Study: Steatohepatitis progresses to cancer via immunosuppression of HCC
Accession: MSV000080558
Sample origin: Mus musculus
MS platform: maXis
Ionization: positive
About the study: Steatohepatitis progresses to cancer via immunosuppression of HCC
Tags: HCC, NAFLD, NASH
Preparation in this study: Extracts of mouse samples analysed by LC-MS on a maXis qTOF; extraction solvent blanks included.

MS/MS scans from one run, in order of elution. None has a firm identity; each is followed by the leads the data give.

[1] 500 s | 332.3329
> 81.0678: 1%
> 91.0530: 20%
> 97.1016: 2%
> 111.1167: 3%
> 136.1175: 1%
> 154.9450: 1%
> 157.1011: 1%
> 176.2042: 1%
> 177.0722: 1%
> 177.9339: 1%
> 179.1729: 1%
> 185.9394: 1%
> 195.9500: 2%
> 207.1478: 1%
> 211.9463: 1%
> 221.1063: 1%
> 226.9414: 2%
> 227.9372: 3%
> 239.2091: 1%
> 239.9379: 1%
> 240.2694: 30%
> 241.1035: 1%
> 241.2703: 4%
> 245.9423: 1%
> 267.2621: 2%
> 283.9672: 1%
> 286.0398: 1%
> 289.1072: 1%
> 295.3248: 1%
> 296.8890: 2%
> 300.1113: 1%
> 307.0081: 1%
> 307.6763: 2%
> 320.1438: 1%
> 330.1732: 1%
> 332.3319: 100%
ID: Tentative composition C23H42N+.

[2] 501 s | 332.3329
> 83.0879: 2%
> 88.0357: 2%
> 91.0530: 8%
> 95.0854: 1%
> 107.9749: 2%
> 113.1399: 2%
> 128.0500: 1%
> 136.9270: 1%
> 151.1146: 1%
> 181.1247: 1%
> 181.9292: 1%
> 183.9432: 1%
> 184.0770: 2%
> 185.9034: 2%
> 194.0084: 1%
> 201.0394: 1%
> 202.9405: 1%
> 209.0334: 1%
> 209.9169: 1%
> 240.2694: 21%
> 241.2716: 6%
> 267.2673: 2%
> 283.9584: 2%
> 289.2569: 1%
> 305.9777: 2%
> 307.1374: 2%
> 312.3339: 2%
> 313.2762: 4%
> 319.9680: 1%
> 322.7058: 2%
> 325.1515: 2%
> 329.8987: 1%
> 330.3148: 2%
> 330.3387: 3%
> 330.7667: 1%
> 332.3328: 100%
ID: Fragments with one fitting formula: 128.0500 C9H6N+, 95.0854 C7H11+.

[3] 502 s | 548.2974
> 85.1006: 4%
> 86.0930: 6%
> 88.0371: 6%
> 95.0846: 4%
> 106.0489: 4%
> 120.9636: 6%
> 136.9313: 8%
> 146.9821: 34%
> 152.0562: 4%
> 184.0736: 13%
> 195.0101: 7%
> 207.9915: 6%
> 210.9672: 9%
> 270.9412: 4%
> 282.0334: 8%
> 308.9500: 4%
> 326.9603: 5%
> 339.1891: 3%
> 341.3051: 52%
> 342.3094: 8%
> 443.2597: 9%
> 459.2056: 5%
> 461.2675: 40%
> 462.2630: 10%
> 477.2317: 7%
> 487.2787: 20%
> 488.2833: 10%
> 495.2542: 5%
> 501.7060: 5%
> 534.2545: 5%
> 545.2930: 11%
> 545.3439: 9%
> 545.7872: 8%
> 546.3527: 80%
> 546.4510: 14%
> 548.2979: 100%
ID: Composition C24H48NNaO9P+; not identified further.

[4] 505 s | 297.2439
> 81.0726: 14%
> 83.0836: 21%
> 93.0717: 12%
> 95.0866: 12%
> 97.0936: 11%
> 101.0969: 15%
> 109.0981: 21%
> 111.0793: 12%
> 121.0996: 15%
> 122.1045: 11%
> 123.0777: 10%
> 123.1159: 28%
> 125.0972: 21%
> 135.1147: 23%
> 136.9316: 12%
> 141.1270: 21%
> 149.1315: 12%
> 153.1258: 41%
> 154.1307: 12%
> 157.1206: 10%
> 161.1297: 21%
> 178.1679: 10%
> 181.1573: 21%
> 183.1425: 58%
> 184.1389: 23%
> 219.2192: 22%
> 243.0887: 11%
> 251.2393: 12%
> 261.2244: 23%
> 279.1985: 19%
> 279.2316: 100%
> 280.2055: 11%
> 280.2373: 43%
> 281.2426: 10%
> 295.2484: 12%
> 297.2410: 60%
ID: Composition C18H33O3+; not identified further.

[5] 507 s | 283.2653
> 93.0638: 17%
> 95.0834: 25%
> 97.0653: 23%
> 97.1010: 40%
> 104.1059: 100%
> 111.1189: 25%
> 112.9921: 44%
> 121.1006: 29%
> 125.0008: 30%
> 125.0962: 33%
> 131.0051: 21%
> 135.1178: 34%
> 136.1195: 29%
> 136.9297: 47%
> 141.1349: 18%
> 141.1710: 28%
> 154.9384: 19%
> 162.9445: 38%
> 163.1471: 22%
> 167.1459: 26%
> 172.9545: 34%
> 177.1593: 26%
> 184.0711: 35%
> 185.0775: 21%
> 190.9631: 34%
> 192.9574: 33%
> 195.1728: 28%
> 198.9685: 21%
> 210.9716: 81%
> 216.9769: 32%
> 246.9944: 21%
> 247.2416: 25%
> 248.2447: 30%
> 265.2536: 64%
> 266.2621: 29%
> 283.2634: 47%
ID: Mass differences fit H2O to 265.2536. Fragments with one fitting formula: 97.0653 C6H9O+.

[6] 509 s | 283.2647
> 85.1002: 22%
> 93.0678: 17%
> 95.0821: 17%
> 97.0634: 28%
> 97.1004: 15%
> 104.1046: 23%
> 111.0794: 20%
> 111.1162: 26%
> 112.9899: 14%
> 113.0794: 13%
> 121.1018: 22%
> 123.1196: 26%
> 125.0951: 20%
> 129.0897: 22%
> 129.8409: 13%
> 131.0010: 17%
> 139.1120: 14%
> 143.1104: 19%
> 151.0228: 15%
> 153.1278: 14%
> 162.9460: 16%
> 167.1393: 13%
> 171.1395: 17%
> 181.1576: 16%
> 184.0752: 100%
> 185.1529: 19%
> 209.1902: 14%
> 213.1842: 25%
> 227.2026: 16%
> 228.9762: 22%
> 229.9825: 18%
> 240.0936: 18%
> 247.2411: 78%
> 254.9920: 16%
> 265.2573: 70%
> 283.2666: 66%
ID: Fragments with one fitting formula: 153.1278 C10H17O+, 139.1120 C9H15O+.

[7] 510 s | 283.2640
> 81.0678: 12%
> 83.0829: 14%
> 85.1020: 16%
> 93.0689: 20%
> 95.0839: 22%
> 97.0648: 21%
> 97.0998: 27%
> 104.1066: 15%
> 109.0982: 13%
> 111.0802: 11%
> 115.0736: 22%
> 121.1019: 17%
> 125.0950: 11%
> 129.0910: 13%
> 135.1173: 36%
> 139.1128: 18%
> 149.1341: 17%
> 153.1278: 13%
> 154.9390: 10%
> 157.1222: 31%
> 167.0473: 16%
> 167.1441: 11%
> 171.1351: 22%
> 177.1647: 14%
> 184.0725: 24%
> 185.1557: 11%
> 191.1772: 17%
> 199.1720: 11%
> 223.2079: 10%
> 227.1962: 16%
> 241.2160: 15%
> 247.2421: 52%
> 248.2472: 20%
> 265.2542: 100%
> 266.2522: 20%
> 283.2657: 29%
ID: Composition C18H35O2+; not identified further.

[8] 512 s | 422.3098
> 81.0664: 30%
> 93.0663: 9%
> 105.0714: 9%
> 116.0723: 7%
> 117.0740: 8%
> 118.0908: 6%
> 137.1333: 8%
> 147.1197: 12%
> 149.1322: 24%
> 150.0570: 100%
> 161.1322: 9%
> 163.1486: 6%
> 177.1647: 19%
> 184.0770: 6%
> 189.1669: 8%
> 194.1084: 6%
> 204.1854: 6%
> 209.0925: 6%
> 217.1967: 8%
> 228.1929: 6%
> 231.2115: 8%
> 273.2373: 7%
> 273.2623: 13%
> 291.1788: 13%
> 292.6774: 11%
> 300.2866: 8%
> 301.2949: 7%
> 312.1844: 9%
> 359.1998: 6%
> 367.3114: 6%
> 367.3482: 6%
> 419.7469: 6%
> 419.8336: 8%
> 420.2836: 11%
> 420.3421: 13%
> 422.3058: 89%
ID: Fragments with one fitting formula: 163.1486 C12H19+, 161.1322 C12H17+, 149.1322 C11H17+.

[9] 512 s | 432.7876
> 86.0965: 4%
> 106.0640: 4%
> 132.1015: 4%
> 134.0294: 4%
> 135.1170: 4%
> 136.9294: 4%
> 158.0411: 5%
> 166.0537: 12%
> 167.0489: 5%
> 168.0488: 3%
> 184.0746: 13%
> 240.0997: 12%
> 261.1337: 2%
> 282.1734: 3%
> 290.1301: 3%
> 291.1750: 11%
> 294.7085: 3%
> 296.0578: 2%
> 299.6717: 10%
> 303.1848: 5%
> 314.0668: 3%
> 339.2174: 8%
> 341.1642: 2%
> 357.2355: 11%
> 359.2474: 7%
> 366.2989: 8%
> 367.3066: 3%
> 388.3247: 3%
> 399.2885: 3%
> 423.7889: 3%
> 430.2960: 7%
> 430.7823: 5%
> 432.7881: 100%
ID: Fragments with one fitting formula: 135.1170 C10H15+, 86.0965 C5H12N+.

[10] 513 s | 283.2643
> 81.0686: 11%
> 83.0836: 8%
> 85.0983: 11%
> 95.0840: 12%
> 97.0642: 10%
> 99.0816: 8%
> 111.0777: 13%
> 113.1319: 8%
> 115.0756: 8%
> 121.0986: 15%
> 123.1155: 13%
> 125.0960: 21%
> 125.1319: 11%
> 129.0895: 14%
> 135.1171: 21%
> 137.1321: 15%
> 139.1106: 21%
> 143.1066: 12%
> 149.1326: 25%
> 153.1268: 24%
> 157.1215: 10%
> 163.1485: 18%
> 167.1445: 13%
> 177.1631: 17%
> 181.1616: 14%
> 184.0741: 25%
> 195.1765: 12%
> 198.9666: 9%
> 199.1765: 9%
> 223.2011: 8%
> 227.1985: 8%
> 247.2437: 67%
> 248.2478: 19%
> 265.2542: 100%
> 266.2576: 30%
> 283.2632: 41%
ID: Composition C18H35O2+; not identified further.

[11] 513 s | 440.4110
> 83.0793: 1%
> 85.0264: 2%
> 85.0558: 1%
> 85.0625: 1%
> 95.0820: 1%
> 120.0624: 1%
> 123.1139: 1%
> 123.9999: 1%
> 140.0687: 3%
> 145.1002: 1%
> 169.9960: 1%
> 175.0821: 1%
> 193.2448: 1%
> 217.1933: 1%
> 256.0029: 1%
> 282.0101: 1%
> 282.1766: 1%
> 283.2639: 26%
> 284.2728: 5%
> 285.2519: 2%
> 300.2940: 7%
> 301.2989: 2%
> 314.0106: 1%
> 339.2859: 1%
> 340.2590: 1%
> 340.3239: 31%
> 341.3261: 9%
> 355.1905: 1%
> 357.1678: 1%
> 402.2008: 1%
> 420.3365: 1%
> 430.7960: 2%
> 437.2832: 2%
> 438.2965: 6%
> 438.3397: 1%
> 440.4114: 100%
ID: Tentative composition C27H54NO3+. This scan alone may not settle the call.

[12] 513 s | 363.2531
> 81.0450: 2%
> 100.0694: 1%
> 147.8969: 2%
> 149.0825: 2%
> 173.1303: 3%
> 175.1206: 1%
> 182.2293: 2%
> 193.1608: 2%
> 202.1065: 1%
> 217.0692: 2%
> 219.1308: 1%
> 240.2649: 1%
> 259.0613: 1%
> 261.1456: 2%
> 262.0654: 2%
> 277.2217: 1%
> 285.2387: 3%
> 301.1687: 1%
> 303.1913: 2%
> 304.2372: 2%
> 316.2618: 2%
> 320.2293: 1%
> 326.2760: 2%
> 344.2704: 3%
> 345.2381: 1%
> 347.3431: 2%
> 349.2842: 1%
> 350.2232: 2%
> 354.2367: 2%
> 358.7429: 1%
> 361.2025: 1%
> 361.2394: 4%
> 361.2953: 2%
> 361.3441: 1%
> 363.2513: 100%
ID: Tentative composition C22H35O4+. This scan alone may not settle the call.

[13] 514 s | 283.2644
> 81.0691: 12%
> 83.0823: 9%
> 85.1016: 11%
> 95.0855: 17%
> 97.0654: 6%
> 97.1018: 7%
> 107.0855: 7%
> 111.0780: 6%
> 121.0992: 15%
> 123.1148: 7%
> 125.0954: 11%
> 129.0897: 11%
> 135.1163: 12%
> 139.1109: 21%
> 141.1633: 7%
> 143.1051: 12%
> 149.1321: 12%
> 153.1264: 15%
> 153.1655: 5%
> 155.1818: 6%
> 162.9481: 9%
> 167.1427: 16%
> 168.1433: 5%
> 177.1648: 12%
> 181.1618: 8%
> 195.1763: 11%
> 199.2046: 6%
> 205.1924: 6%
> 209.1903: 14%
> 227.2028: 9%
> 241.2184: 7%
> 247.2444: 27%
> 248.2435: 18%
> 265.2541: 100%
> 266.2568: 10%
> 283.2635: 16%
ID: Composition C18H35O2+; not identified further.

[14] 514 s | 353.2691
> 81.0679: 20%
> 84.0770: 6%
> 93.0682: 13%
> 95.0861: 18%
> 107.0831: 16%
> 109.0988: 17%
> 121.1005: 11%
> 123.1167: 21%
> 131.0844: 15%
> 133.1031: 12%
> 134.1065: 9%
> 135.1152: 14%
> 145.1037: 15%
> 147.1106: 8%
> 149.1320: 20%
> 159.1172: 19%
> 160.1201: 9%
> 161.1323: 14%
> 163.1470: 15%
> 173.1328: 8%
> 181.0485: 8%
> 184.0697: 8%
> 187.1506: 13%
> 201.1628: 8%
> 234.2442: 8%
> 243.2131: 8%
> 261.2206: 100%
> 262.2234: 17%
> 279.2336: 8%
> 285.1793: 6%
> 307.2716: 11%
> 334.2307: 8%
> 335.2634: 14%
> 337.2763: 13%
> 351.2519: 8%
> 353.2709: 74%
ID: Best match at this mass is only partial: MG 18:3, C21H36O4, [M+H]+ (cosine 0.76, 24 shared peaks). Tentative formulas, best first: C21H37O4+ 0.68. If right, neutral C21H36O4, [M+H]+. Fragments with one fitting formula: 163.1470 C12H19+, 149.1320 C11H17+, 131.0844 C10H11+, 123.1167 C9H15+, 95.0861 C7H11+.

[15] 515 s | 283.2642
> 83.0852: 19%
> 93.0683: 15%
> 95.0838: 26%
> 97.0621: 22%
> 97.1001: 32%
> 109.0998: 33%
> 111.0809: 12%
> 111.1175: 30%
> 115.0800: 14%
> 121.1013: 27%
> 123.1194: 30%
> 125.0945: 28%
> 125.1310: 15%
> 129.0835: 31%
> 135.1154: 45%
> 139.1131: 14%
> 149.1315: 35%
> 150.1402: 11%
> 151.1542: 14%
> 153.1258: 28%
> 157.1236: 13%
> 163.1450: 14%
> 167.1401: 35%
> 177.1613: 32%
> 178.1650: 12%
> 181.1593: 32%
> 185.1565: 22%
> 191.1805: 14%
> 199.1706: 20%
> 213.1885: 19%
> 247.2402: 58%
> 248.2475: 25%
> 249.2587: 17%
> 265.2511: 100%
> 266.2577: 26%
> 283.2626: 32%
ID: Composition C18H35O2+; not identified further. This scan alone may not settle the call.

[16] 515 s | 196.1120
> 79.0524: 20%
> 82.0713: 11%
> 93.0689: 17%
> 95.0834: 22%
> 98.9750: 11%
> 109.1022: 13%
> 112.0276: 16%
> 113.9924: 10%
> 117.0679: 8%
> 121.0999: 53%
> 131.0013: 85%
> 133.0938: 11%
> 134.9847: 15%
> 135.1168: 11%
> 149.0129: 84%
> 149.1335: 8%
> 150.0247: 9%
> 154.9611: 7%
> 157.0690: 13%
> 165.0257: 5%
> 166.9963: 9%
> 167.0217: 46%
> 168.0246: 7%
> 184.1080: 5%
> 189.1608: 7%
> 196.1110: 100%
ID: Tentative composition C14H14N+. May be an in-source fragment. Some main peaks are unassigned, so the spectrum may be mixed.
